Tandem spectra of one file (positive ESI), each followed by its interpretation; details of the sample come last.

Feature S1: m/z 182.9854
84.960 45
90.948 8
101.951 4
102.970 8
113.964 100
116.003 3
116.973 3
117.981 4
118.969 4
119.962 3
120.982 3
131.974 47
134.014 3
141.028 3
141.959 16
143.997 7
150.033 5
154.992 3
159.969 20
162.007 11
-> Reads as inorganic or metal-containing ion. Estimated probability 0.80. It comes off at 4.7 min.

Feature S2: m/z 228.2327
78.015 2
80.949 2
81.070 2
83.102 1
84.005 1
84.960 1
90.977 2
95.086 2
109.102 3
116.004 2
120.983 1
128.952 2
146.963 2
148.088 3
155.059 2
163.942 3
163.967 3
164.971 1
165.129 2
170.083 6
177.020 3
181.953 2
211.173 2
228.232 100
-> Tentative composition C14H30NO+. This scan alone may not settle the call. It comes off at 4.7 min.

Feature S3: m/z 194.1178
95.049 1
107.049 4 C7H7O+ (C4H9NO lost)
113.964 11
122.060 2
131.974 5
135.044 55 C8H7O2+ (C3H9N lost)
136.047 5
140.071 2
150.055 21 C8H8NO2+ (C3H8 lost)
178.050 29
194.118 100 C11H16NO2+ precursor
-> C11H16NO2+; most likely C11H15NO2 as [M+H]+. No structure assigned. Estimated probability 0.74. It comes off at 4.7 min.

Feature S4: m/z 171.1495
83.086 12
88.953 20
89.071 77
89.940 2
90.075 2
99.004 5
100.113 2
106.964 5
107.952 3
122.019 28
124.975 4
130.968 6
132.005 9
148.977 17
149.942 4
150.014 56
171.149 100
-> Tentative composition C9H19N2O+. This scan alone may not settle the call. It comes off at 4.7 min.

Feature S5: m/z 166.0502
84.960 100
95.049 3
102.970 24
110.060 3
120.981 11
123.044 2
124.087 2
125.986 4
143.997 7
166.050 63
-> Probably not a sample metabolite as such: calcium adduct ion, CaC2H12N3O3+. Estimated probability 0.59. It comes off at 4.8 min.

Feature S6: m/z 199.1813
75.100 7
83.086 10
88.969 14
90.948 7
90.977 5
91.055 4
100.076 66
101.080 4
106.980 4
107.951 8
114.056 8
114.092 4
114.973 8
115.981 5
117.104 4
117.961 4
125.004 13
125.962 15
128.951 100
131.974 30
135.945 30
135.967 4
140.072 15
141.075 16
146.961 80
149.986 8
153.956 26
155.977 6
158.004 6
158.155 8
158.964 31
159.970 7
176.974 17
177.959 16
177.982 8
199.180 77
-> Tentative composition C11H23N2O+. This spectrum alone may not be enough to confirm it. Much of the strong signal is not assigned to this ion. It comes off at 4.8 min.

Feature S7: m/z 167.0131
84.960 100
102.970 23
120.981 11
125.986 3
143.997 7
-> Reads as inorganic or metal-containing ion. Estimated probability 0.80. It comes off at 4.8 min.

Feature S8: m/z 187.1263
83.086 23 C6H11+ (C3H8N2S lost)
84.045 3
84.960 26
86.956 4
88.022 100 C3H6NS+ (C6H13N lost)
88.953 5
102.971 5
106.905 4
116.108 21
116.953 5
117.960 6
118.968 5
119.977 15
122.962 6
123.947 4
126.973 3
134.963 5
143.999 5
148.088 12
164.984 42
187.126 59 C9H19N2S+ precursor
-> Tentative composition C9H19N2S+. Estimated probability 0.52. It comes off at 4.8 min.
Chance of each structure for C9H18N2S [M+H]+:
  37% 3-cyclohexyl-1,1-dimethylthiourea, CN(C)C(=S)NC1CCCCC1
  63% not listed

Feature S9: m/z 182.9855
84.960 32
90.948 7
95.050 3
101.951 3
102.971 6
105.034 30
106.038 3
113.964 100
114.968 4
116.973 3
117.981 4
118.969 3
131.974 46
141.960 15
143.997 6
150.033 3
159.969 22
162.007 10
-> Reads as inorganic or metal-containing ion. Estimated probability 0.80. It comes off at 4.8 min.

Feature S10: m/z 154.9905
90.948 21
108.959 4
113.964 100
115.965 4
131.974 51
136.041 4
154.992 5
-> Reads as inorganic or metal-containing ion. Estimated probability 0.80. It comes off at 4.8 min.

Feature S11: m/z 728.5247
81.066 9
81.071 44 C6H9+
83.886 5
84.998 5
93.070 9 C7H9+
95.081 11
95.086 51 C7H11+
105.071 5 C8H9+
105.966 6
107.086 8 C8H11+
109.102 8
121.102 7 C9H13+
123.118 6 C9H15+
169.028 9
337.278 7
506.831 8
534.045 7
599.502 100 C39H67O4+ (CH8NO4P lost)
600.508 55 C39H68O4+•
601.519 12 C39H69O4+ (CH6NO4P lost)
618.142 6
-> [M+NH4]+ of C40H71O8P; a weak lead is CCCC=CCC=CCCCCCCCC(=O)OCC(COP(=O)(O)OCCC)OC(=O)CCCCCCCC=CCC=CCCCCC or something close to it. Estimated probability 0.51. It comes off at 4.8 min.

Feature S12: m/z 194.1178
89.060 1
107.049 3 C7H7O+ (C4H9NO lost)
113.964 11
122.060 2
131.974 5
135.044 53 C8H7O2+ (C3H9N lost)
136.048 5
140.071 2
150.055 20 C8H8NO2+ (C3H8 lost)
178.050 31
194.118 100 C11H16NO2+ precursor
-> C11H16NO2+; most likely C11H15NO2 as [M+H]+. No structure assigned. Estimated probability 0.74. It comes off at 4.8 min.

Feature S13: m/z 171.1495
83.086 14 C6H11+ (C3H8N2O lost)
88.953 18
89.071 84 C3H9N2O+ (C6H10 lost)
90.075 3
99.004 3
100.113 3 C6H14N+ (C3H5NO lost)
106.964 4
122.019 18
130.968 5
132.004 6
148.977 10
149.942 5
150.014 33
171.149 100 C9H19N2O+ precursor
-> C9H19N2O+; most likely C9H18N2O as [M+H]+. No structure assigned. This scan alone may not settle the call. Estimated probability 0.78. It comes off at 4.8 min.

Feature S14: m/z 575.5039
79.055 7 C6H7+
81.070 73 C6H9+
83.086 31 C6H11+
85.102 21 C6H13+
91.055 6 C7H7+
93.071 18 C7H9+
94.073 3
95.086 77 C7H11+
96.089 6
97.102 8 C7H13+
105.071 6
107.086 8 C8H11+
109.101 44 C8H13+
119.086 4 C9H11+
121.102 8 C9H13+
121.141 4
121.992 4
123.118 19
133.102 4 C10H13+
135.118 5 C10H15+
137.133 7 C10H17+
147.118 6
149.134 5
178.906 3
203.156 5
239.239 14
263.239 6
447.355 15
575.504 100 C37H67O4+ precursor
-> Tentative composition C37H67O4+. This spectrum alone may not be enough to confirm it. Estimated probability 0.68. It comes off at 4.8 min.

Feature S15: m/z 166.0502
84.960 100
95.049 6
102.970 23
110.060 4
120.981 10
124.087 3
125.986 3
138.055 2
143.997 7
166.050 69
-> Probably not a sample metabolite as such: calcium adduct ion, CaC2H12N3O3+. Estimated probability 0.59. It comes off at 4.8 min.

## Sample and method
Organism or sample type: Zea mays with Bacillus subtilis
Instrument: Q-Exactive
Study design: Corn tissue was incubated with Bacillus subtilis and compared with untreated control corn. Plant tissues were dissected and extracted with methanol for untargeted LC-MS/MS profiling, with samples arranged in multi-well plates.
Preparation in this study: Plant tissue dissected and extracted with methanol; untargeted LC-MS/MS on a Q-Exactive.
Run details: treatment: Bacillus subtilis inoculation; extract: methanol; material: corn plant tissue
Study: Corn-Bacillus Interaction V
Accession: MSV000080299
